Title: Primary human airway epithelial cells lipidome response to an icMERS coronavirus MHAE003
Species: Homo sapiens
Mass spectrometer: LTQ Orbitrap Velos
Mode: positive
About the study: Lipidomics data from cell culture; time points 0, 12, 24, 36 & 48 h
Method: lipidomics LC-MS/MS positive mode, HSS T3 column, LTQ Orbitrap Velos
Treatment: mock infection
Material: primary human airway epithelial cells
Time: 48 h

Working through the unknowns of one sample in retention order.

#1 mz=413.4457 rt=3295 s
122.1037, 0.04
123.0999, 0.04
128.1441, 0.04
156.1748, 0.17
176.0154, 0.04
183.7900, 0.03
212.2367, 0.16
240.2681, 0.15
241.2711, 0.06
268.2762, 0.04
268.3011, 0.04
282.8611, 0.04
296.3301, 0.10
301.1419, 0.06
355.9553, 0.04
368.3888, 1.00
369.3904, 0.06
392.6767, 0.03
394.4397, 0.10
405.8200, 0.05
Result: Neutral losses: C2H7N to 368.3888. Low-mass fragments fit 156.1748 C10H22N+. Ranked ion formulas (unconfirmed): C26H57N2O+ 0.47.

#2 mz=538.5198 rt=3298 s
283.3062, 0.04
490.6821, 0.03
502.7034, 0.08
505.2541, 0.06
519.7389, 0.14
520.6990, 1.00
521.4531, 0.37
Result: Ion formula C34H68NO3+; adduct and structure open. This scan alone may not settle the call.

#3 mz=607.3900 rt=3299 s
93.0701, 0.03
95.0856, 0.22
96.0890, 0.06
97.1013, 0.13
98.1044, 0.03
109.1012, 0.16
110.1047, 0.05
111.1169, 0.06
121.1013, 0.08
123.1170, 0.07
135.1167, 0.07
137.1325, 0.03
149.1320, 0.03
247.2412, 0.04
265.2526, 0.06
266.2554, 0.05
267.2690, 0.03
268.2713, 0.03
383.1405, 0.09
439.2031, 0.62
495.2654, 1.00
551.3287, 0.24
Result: Likely formula C38H55O4P ([M+H]+, ion C38H56O4P+). (p = 0.80).
Assigned peaks: 95.0856: C7H11+ | 97.1013: C7H13+ | 109.1012: C8H13+ | 111.1169: C8H15+ | 121.1013: C9H13+ | 123.1170: C9H15+ | 135.1167: C10H15+ | 265.2526: C18H33O+ | 383.1405: C22H24O4P+ | 439.2031: C26H32O4P+ | 495.2654: C30H40O4P+ | 551.3287: C34H48O4P+
Structure candidates for C38H55O4P [M+H]+, most likely first: CC(C)(C)c1ccc(OP(=O)(Oc2ccc(C(C)(C)C)cc2C(C)(C)C)Oc2ccc(C(C)(C)C)cc2C(C)(C)C)cc1 (in silico) 15% | (2-tert-butylphenyl) bis(2,4-ditert-butylphenyl) phosphate, CC(C)(C)c1ccc(OP(=O)(Oc2ccccc2C(C)(C)C)Oc2ccc(C(C)(C)C)cc2C(C)(C)C)c(C(C)(C)C)c1 6% | something else 79%

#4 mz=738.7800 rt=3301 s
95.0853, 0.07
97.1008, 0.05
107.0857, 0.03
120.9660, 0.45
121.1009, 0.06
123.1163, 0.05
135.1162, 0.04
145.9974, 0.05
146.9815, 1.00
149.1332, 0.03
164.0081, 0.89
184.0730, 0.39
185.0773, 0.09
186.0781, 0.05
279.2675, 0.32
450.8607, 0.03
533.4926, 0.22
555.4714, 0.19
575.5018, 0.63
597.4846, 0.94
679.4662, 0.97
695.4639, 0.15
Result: Low-mass fragments fit 121.1009 C9H13+, 95.0853 C7H11+.

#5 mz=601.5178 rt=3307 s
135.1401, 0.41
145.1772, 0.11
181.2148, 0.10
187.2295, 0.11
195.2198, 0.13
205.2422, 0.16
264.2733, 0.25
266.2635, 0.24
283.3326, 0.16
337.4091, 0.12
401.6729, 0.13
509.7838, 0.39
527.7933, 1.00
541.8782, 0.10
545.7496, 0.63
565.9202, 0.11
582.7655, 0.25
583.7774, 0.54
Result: Best ion formula, uncertain: C39H69O4+. This scan alone may not settle the call.

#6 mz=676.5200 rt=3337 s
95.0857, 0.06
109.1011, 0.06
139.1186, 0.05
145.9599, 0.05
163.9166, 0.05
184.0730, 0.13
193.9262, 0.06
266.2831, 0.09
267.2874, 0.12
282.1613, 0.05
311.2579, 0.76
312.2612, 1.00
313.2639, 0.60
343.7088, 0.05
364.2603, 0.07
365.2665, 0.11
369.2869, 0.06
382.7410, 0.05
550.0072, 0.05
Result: Low-mass fragments fit 109.1011 C8H13+, 95.0857 C7H11+.

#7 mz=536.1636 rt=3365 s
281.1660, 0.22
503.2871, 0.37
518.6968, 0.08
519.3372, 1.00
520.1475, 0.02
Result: Reads as siloxane background ion. This scan alone may not settle the call. (p = 0.93)

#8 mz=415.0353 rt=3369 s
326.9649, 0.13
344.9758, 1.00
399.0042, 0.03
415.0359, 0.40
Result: Reads as inorganic or metal-containing ion. (p = 0.80)

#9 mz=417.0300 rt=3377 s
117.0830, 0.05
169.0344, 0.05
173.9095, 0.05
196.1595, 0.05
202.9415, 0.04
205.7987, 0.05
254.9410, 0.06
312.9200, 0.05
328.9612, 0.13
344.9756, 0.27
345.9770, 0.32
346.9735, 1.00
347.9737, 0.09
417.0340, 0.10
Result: Reads as inorganic or metal-containing ion. (p = 0.80)

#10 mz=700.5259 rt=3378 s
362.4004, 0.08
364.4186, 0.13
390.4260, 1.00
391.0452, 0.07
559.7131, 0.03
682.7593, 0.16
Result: Best ion formula, uncertain: C39H75NO7P+.

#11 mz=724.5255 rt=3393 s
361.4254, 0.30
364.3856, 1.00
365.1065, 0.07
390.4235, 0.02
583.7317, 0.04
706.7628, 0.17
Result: Ion formula C41H75NO7P+; adduct and structure open. This scan alone may not settle the call. Much of the strong signal is not assigned to this ion.

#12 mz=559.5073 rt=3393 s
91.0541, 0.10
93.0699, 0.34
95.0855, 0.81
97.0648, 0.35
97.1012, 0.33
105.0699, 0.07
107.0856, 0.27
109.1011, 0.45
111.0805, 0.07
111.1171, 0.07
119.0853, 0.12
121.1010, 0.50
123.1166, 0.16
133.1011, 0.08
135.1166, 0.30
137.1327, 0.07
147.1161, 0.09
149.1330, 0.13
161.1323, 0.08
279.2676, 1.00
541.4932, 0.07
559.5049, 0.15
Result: Best ion formula, uncertain: C37H67O3+. Another ion of the same compound would help confirm this. (p = 0.89).
Assigned peaks: 91.0541: C7H7+ | 93.0699: C7H9+ | 95.0855: C7H11+ | 97.0648: C6H9O+ | 97.1012: C7H13+ | 105.0699: C8H9+ | 107.0856: C8H11+ | 109.1011: C8H13+ | 111.0805: C7H11O+ | 111.1171: C8H15+ | 119.0853: C9H11+ | 121.1010: C9H13+ | 123.1166: C9H15+ | 133.1011: C10H13+ | 135.1166: C10H15+ | 137.1327: C10H17+ | 147.1161: C11H15+ | 149.1330: C11H17+ | 161.1323: C12H17+ | 279.2676: C19H35O+ | 559.5049: C37H67O3+ (precursor)

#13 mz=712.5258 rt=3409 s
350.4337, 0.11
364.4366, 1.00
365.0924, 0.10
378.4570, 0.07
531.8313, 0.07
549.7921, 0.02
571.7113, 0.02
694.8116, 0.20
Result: Ion formula C40H75NO7P+; adduct and structure open. This scan alone may not settle the call. Much of the strong signal is not assigned to this ion.

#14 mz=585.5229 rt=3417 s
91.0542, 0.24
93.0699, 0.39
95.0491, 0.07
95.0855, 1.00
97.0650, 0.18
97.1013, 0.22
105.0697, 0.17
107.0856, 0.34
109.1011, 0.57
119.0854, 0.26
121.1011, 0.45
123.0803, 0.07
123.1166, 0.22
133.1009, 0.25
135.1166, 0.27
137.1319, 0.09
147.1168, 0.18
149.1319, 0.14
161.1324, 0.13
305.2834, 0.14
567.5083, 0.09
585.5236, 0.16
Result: Best ion formula, uncertain: C39H69O3+. Another ion of the same compound would help confirm this. (p = 0.54).
Assigned peaks: 91.0542: C7H7+ | 93.0699: C7H9+ | 95.0491: C6H7O+ | 95.0855: C7H11+ | 97.0650: C6H9O+ | 97.1013: C7H13+ | 105.0697: C8H9+ | 107.0856: C8H11+ | 109.1011: C8H13+ | 119.0854: C9H11+ | 121.1011: C9H13+ | 123.0803: C8H11O+ | 123.1166: C9H15+ | 133.1009: C10H13+ | 135.1166: C10H15+ | 137.1319: C10H17+ | 147.1168: C11H15+ | 149.1319: C11H17+ | 161.1324: C12H17+ | 305.2834: C21H37O+ | 585.5236: C39H69O3+ (precursor)

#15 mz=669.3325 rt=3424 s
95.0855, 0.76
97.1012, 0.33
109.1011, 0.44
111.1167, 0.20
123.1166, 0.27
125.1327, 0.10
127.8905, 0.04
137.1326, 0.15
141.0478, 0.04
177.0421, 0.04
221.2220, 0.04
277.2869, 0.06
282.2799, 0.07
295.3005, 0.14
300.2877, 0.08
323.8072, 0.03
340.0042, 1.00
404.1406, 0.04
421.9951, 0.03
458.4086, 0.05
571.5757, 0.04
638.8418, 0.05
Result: Low-mass fragments fit 137.1326 C10H17+, 125.1327 C9H17+, 123.1166 C9H15+, 111.1167 C8H15+, 109.1011 C8H13+, 97.1012 C7H13+, 95.0855 C7H11+.

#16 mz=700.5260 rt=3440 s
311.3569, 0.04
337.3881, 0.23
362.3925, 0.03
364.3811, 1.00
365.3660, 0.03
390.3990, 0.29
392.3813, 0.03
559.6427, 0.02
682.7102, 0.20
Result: Ion formula C39H75NO7P+; adduct and structure open. This scan alone may not settle the call. Much of the strong signal is not assigned to this ion.

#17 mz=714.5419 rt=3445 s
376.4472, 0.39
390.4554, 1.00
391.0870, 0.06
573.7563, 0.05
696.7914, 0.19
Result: Ion formula C40H77NO7P+; adduct and structure open. This scan alone may not settle the call. Much of the strong signal is not assigned to this ion.

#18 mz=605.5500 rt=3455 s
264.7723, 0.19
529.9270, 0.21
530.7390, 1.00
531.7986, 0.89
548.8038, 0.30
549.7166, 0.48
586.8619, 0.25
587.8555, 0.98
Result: Ion formula C39H73O4+; adduct and structure open. This scan alone may not settle the call.

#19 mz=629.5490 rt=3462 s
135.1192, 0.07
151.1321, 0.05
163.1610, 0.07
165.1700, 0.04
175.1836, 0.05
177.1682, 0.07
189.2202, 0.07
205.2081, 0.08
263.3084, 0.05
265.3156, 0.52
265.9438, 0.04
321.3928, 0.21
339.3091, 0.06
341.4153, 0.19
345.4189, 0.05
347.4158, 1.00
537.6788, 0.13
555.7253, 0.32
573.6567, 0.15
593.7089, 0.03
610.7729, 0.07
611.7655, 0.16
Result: Best ion formula, uncertain: C41H73O4+.

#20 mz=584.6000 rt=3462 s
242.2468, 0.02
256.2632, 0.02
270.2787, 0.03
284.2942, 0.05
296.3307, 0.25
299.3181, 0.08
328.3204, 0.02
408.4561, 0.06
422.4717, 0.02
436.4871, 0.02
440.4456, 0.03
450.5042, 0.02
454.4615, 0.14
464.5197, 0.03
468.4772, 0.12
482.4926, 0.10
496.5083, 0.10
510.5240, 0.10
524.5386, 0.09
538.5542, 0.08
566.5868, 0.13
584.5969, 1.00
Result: Best ion formula, uncertain: C37H78NO3+. (p = 0.64).
Assigned peaks: 242.2468: C15H32NO+ | 256.2632: C16H34NO+ | 270.2787: C17H36NO+ | 284.2942: C18H38NO+ | 296.3307: C20H42N+ | 328.3204: C20H42NO2+ | 408.4561: C28H58N+ | 422.4717: C29H60N+ | 436.4871: C30H62N+ | 440.4456: C28H58NO2+ | 450.5042: C31H64N+ | 454.4615: C29H60NO2+ | 464.5197: C32H66N+ | 468.4772: C30H62NO2+ | 482.4926: C31H64NO2+ | 496.5083: C32H66NO2+ | 510.5240: C33H68NO2+ | 524.5386: C34H70NO2+ | 538.5542: C35H72NO2+ | 566.5868: C37H76NO2+ | 584.5969: C37H78NO3+ (precursor)

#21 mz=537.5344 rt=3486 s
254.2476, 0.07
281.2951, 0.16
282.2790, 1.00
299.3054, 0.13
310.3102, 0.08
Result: Tentatively N-[2-(hexadecanoylamino)ethyl]hexadecanamide, CCCCCCCCCCCCCCCC(=O)NCCNC(=O)CCCCCCCCCCCCCCC or a related isomer (C34H68N2O2, [M+H]+). Likely class: Fatty Acyls. (p = 0.57).
Assigned peaks: 254.2476: C16H32NO+ | 281.2951: C18H37N2+ | 282.2790: C18H36NO+ | 299.3054: C18H39N2O+ | 310.3102: C20H40NO+
Structure candidates for C34H68N2O2 [M+H]+, most likely first: N-[2-(hexadecanoylamino)ethyl]hexadecanamide, CCCCCCCCCCCCCCCC(=O)NCCNC(=O)CCCCCCCCCCCCCCC 57% | CCCCCCCCCCCCCCCCCC(=O)NCCNC(=O)CCCCCCCCCCCCC (in silico) 4% | something else 39%

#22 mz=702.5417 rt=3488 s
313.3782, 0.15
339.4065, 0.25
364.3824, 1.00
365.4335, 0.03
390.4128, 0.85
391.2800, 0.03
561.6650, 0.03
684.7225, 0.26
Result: Ion formula C39H77NO7P+; adduct and structure open. This scan alone may not settle the call. Much of the strong signal is not assigned to this ion.
